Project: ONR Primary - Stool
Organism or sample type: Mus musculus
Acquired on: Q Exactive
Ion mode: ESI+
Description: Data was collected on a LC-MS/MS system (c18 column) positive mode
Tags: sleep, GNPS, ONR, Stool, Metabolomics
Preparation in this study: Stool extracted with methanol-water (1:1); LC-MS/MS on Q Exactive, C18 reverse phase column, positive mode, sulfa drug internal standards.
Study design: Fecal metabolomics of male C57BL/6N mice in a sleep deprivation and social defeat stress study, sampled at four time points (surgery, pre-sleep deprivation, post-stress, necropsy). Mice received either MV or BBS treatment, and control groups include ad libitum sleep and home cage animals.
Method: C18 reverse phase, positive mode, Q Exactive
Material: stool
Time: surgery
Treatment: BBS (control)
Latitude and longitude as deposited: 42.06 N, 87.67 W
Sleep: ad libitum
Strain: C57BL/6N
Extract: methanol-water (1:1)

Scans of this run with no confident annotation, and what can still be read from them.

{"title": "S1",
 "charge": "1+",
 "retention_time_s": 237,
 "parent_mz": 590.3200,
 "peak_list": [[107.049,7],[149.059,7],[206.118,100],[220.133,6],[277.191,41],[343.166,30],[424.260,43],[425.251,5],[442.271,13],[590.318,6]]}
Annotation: C34H44N3O6+; most likely C34H43N3O6 as [M+H]+. No structure assigned. A better scan would help confirm this.
Peak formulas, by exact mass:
- 590.318 = C34H44N3O6+ (precursor)
- 442.271 = C25H36N3O4+
- 424.260 = C25H34N3O3+
- 343.166 = C19H23N2O4+
- 277.191 = C16H25N2O2+
- 220.133 = C13H18NO2+
- 206.118 = C12H16NO2+
- 149.059 = C9H9O2+
- 107.049 = C7H7O+
Chance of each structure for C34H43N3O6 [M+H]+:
- 0.14 O=C(CCc1ccc(O)cc1)NCCCCN(CCCNC(=O)CCc1ccc(O)cc1)C(=O)CCc1ccc(O)cc1 (in silico)
- 0.86 not listed

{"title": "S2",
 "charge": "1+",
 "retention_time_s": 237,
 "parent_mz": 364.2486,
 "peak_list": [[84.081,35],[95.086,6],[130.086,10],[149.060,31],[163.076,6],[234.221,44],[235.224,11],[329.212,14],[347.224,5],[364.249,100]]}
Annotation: Best ion formula, uncertain: C21H34NO4+.
Peak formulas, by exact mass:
- 364.249 = C21H34NO4+ (precursor)
- 329.212 = C21H29O3+ (H2O + NH3 lost)
- 234.221 = C16H28N+
- 163.076 = C10H11O2+
- 149.060 = C9H9O2+
- 130.086 = C6H12NO2+
- 95.086 = C7H11+
- 84.081 = C5H10N+

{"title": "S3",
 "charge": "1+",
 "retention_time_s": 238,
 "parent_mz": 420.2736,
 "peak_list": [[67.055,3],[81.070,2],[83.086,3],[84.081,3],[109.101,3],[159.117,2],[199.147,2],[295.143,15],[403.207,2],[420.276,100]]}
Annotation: Best ion formula, uncertain: C24H38NO5+. A better scan would help confirm this.
Peak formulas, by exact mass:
- 420.276 = C24H38NO5+ (precursor)
- 199.147 = C15H19+
- 159.117 = C12H15+
- 109.101 = C8H13+
- 84.081 = C5H10N+
- 83.086 = C6H11+
- 81.070 = C6H9+
- 67.055 = C5H7+

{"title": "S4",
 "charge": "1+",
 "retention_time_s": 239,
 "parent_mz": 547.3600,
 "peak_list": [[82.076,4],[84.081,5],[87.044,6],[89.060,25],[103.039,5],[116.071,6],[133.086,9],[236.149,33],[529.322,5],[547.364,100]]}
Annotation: Small ions: 133.086 C6H13O3+, 116.071 C5H10NO2+, 103.039 C4H7O3+, 89.060 C4H9O2+, 87.044 C4H7O2+, 84.081 C5H10N+. Possible markers: 133.086 (polyethylene glycol unit), 89.060 (polyethylene glycol unit). Formula: undetermined. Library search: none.

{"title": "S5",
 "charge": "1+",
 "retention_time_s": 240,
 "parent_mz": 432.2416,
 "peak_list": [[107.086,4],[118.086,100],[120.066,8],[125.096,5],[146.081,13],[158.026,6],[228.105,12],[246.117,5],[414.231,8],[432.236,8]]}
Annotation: Ranked ion formulas (unconfirmed): C21H38NO6S+ (100% of fragment height). The first would be C21H37NO6S as [M+H]+. If C21H38NO6S+: assigned ions: 414.231 C21H36NO5S+, 246.117 C11H20NO3S+, 228.105 C11H18NO2S+, 158.026 C6H8NO2S+, 146.081 C6H12NO3+, 125.096 C8H13O+, 120.066 C4H10NO3+, 118.086 C5H12NO2+, 107.086 C8H11+. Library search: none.

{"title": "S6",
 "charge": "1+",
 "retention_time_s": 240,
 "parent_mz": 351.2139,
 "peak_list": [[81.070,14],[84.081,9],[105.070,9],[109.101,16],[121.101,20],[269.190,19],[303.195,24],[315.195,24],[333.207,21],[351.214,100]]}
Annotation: Small ions: 121.101 C9H13+, 109.101 C8H13+, 105.070 C8H9+, 84.081 C5H10N+, 81.070 C6H9+. Possible markers: 84.081 (lysine or pipecolate immonium). Formula: undetermined. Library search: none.

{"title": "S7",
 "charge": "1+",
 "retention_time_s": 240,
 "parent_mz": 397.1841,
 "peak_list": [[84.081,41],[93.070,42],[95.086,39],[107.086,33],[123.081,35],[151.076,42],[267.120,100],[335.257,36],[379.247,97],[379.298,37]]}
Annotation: Small ions: 151.076 C9H11O2+, 123.081 C8H11O+, 107.086 C8H11+, 95.086 C7H11+, 93.070 C7H9+, 84.081 C5H10N+. Possible markers: 84.081 (lysine or pipecolate immonium). Formula: undetermined. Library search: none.

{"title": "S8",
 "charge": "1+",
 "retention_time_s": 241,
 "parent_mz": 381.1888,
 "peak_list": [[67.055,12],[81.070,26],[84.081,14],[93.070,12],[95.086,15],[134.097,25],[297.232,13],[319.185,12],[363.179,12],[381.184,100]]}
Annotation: Mass differences fit H2O to 363.179. Small ions: 134.097 C9H12N+, 95.086 C7H11+, 93.070 C7H9+, 84.081 C5H10N+, 81.070 C6H9+, 67.055 C5H7+. Possible markers: 84.081 (lysine or pipecolate immonium). Formula: undetermined. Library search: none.

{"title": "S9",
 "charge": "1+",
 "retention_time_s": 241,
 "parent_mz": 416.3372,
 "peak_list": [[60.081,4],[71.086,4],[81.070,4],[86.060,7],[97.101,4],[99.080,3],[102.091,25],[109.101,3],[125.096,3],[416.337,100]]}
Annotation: Best ion formula, uncertain: C23H46NO5+.
Peak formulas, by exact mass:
- 416.337 = C23H46NO5+ (precursor)
- 125.096 = C8H13O+
- 109.101 = C8H13+
- 102.091 = C5H12NO+
- 99.080 = C6H11O+
- 97.101 = C7H13+
- 86.060 = C4H8NO+
- 81.070 = C6H9+
- 71.086 = C5H11+
- 60.081 = C3H10N+

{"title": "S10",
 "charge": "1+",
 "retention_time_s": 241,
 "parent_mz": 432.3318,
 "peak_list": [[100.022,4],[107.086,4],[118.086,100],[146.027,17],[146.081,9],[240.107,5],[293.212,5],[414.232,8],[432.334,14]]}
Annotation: Best ion formula, uncertain: C23H46NO6+. The call may need more than this one scan.
Peak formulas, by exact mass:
- 432.334 = C23H46NO6+ (precursor)
- 107.086 = C8H11+

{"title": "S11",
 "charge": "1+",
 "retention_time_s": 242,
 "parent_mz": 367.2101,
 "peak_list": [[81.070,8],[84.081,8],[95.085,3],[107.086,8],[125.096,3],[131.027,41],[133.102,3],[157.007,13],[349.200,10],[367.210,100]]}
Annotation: Mass differences fit H2O to 349.200. Small ions: 133.102 C10H13+, 125.096 C8H13O+, 107.086 C8H11+, 95.085 C7H11+, 84.081 C5H10N+, 81.070 C6H9+. Possible markers: 84.081 (lysine or pipecolate immonium). Formula: undetermined. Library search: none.

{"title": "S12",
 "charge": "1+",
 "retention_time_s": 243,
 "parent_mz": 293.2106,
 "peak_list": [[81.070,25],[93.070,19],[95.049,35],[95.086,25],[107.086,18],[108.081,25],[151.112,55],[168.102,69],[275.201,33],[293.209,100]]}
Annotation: Ion formula C18H29O3+; adduct and structure open.
Peak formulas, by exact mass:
- 293.209 = C18H29O3+ (precursor)
- 275.201 = C18H27O2+ (H2O lost)
- 151.112 = C10H15O+
- 107.086 = C8H11+
- 95.086 = C7H11+
- 95.049 = C6H7O+
- 93.070 = C7H9+
- 81.070 = C6H9+

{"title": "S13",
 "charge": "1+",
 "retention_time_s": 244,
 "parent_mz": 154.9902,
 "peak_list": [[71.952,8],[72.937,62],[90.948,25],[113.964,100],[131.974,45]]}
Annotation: Likely inorganic or metal-containing ion.

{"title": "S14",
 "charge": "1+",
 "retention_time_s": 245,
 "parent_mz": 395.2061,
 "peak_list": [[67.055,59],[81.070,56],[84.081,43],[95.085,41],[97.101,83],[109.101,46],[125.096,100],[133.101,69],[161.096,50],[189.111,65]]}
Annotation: Small ions: 133.101 C10H13+, 125.096 C8H13O+, 109.101 C8H13+, 97.101 C7H13+, 95.085 C7H11+, 84.081 C5H10N+, 81.070 C6H9+, 67.055 C5H7+. Possible markers: 84.081 (lysine or pipecolate immonium). Formula: undetermined. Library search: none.

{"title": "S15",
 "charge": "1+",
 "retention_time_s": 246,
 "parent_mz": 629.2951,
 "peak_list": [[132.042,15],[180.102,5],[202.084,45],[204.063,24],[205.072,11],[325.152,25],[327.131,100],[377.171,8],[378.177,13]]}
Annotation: C33H42N4NaO7+; most likely C33H42N4O7 as [M+Na]+. No structure assigned. Class: Tetrapyrroles and derivatives.
Peak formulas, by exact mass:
- 378.177 = C17H27N2NaO6+•
- 325.152 = C17H22N2NaO3+
- 204.063 = C9H11NNaO3+
- 202.084 = C10H13NNaO2+
- 180.102 = C10H14NO2+
- 132.042 = C6H7NNaO+

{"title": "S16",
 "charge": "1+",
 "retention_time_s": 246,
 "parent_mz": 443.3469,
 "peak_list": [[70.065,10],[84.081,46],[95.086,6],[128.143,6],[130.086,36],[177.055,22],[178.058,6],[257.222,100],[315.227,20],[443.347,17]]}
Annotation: C24H47N2O5+; most likely C24H46N2O5 as [M+H]+. No structure assigned. Class: Carboxylic acids and derivatives. A better scan would help confirm this.
Peak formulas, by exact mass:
- 443.347 = C24H47N2O5+ (precursor)
- 315.227 = C16H31N2O4+
- 257.222 = C14H29N2O2+
- 177.055 = C10H9O3+
- 130.086 = C6H12NO2+
- 128.143 = C8H18N+
- 95.086 = C7H11+
- 84.081 = C5H10N+
- 70.065 = C4H8N+

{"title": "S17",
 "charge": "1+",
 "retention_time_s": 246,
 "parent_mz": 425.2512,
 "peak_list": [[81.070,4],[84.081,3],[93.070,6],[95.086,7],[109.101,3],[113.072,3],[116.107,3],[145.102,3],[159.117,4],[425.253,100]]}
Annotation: Small ions: 159.117 C12H15+, 116.107 C6H14NO+, 113.072 C5H9N2O+, 109.101 C8H13+, 95.086 C7H11+, 93.070 C7H9+, 84.081 C5H10N+, 81.070 C6H9+. Possible markers: 84.081 (lysine or pipecolate immonium). Formula: undetermined. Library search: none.

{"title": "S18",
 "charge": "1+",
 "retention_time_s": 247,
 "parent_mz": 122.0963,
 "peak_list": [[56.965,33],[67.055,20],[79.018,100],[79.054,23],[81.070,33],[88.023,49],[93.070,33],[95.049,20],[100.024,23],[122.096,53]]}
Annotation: Ion formula C8H12N+; adduct and structure open.

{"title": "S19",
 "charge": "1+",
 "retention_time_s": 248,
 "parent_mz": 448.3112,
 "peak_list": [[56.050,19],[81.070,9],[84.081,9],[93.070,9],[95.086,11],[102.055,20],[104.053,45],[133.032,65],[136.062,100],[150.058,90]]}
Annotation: Small ions: 136.062 C5H6N5+, 102.055 C4H8NO2+, 95.086 C7H11+, 93.070 C7H9+, 84.081 C5H10N+, 81.070 C6H9+, 56.050 C3H6N+. Possible markers: 136.062 (protonated adenine). Formula: undetermined. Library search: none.

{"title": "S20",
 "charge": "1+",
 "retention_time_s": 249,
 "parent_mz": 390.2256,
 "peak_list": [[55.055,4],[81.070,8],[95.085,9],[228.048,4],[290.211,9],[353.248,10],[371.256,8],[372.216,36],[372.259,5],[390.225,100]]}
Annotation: Best ion formula, uncertain: C20H33NNaO5+.
Peak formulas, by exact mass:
- 390.225 = C20H33NNaO5+ (precursor)
- 372.216 = C20H31NNaO4+ (H2O lost)
- 290.211 = C18H28NO2+
- 95.085 = C7H11+
- 81.070 = C6H9+
- 55.055 = C4H7+

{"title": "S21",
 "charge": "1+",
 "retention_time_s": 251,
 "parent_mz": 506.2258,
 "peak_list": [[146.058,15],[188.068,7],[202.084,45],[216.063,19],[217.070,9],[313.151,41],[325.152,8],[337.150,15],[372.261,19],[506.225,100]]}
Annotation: C26H33N3NaO6+; most likely C26H33N3O6 as [M+Na]+. No structure assigned.
Peak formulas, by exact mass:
- 506.225 = C26H33N3NaO6+ (precursor)
- 337.150 = C15H24NNaO6+•
- 325.152 = C17H22N2NaO3+
- 313.151 = C16H22N2NaO3+
- 217.070 = C9H13O6+
- 216.063 = C10H11NNaO3+
- 202.084 = C10H13NNaO2+
- 188.068 = C9H11NNaO2+
- 146.058 = C7H9NNaO+

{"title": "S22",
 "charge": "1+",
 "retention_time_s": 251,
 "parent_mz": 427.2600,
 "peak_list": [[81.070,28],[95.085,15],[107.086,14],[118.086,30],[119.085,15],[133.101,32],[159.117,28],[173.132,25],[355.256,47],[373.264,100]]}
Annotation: Small ions: 159.117 C12H15+, 133.101 C10H13+, 119.085 C9H11+, 118.086 C5H12NO2+, 107.086 C8H11+, 95.085 C7H11+, 81.070 C6H9+. Formula: undetermined. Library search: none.

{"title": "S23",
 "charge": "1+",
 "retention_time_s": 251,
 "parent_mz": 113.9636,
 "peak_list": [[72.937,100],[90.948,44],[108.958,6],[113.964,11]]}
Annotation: Probably not a sample metabolite as such: iron adduct ion, FeC2H4NO+.

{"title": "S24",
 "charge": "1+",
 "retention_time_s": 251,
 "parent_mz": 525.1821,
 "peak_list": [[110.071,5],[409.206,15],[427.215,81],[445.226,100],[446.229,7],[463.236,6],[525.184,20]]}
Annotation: Mass differences fit SO3 to 445.226. Small ions: 110.071 C5H8N3+. Formula: undetermined. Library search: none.

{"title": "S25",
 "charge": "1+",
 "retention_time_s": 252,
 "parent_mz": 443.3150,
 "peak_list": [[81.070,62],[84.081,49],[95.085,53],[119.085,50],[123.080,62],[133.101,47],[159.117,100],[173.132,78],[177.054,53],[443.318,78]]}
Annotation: Small ions: 173.132 C13H17+, 159.117 C12H15+, 133.101 C10H13+, 123.080 C8H11O+, 119.085 C9H11+, 95.085 C7H11+, 84.081 C5H10N+, 81.070 C6H9+. Possible markers: 84.081 (lysine or pipecolate immonium). Formula: undetermined. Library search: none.

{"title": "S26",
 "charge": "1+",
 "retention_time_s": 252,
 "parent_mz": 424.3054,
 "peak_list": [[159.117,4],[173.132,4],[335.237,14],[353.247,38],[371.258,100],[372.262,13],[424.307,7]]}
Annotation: Likely 3-Dehydrocholic acid, CC(CCC(=O)O)C1CCC2C3C(O)CC4CC(=O)CCC4(C)C3CC(O)C12C or a close isomer (C24H38O5, [M+NH4]+).
Peak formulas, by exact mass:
- 424.307 = C24H42NO5+ (precursor)
- 371.258 = C24H35O3+ (2 H2O + NH3 lost)
- 353.247 = C24H33O2+ (H9NO3 lost)
- 335.237 = C24H31O+ (H11NO4 lost)
- 173.132 = C13H17+
- 159.117 = C12H15+
Chance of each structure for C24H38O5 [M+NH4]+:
- 0.39 3-Dehydrocholic acid, CC(CCC(=O)O)C1CCC2C3C(O)CC4CC(=O)CCC4(C)C3CC(O)C12C
- 0.61 not listed

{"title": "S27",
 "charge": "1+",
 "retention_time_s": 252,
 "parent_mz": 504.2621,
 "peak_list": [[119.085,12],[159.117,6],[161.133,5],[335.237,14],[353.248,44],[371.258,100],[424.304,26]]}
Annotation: Best ion formula, uncertain: C24H42NO8S+.

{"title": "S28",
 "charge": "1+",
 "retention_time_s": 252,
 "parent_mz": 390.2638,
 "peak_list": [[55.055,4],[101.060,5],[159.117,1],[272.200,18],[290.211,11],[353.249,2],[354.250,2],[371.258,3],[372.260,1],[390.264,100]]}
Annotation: Best ion formula, uncertain: C23H36NO4+.
Peak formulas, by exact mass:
- 390.264 = C23H36NO4+ (precursor)
- 290.211 = C18H28NO2+
- 272.200 = C18H26NO+
- 159.117 = C12H15+
- 101.060 = C5H9O2+
- 55.055 = C4H7+

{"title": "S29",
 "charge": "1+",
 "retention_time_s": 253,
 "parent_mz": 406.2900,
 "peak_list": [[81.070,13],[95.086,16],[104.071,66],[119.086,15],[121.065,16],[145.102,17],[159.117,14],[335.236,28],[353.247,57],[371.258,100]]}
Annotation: Small ions: 159.117 C12H15+, 121.065 C8H9O+, 119.086 C9H11+, 104.071 C4H10NO2+, 95.086 C7H11+, 81.070 C6H9+. Formula: undetermined. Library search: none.

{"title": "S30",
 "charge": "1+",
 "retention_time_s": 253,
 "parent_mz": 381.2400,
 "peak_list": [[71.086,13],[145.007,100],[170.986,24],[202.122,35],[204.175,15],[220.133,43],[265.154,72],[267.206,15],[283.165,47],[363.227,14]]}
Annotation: Best ion formula, uncertain: C23H34NaO3+. Another ion of the same compound would help confirm this.

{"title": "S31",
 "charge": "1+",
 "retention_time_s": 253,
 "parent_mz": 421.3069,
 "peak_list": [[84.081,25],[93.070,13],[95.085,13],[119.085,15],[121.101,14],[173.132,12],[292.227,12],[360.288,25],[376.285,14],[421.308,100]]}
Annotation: Best ion formula, uncertain: C24H41N2O4+. A better scan would help confirm this.
Peak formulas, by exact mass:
- 421.308 = C24H41N2O4+ (precursor)
- 376.285 = C23H38NO3+ (CH3NO lost)
- 360.288 = C23H38NO2+ (CH3NO2 lost)
- 292.227 = C18H30NO2+
- 173.132 = C13H17+
- 121.101 = C9H13+
- 119.085 = C9H11+
- 95.085 = C7H11+
- 93.070 = C7H9+
- 84.081 = C5H10N+

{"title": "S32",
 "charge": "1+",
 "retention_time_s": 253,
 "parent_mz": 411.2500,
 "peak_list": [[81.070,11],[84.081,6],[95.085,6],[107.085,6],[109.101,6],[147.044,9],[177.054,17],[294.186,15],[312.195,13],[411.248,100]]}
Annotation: Small ions: 109.101 C8H13+, 107.085 C8H11+, 95.085 C7H11+, 84.081 C5H10N+, 81.070 C6H9+. Possible markers: 84.081 (lysine or pipecolate immonium). Formula: undetermined. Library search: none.

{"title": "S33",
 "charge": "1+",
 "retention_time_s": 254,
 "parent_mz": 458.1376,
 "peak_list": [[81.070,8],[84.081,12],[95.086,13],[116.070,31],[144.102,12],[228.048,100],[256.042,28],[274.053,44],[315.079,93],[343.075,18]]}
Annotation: Best ion formula, uncertain: C22H24N3O6S+.
Peak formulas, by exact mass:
- 343.075 = C17H15N2O4S+
- 315.079 = C16H15N2O3S+
- 274.053 = C14H12NO3S+
- 256.042 = C14H10NO2S+
- 228.048 = C13H10NOS+
- 144.102 = C7H14NO2+
- 116.070 = C5H10NO2+
- 95.086 = C7H11+
- 84.081 = C5H10N+
- 81.070 = C6H9+
Chance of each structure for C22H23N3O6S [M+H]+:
- 0.16 O=C(NC(CO)C(=O)N1CCCC1C(=O)O)C1CSC(c2ccc3ccccc3c2O)=N1 (in silico)
- 0.84 not listed

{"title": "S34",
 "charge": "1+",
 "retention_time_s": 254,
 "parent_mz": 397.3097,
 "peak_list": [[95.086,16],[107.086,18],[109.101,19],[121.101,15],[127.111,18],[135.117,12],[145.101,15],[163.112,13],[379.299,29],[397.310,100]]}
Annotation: Mass differences fit H2O to 379.299. Small ions: 163.112 C11H15O+, 145.101 C11H13+, 135.117 C10H15+, 127.111 C8H15O+, 121.101 C9H13+, 109.101 C8H13+, 107.086 C8H11+, 95.086 C7H11+. Formula: undetermined. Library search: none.
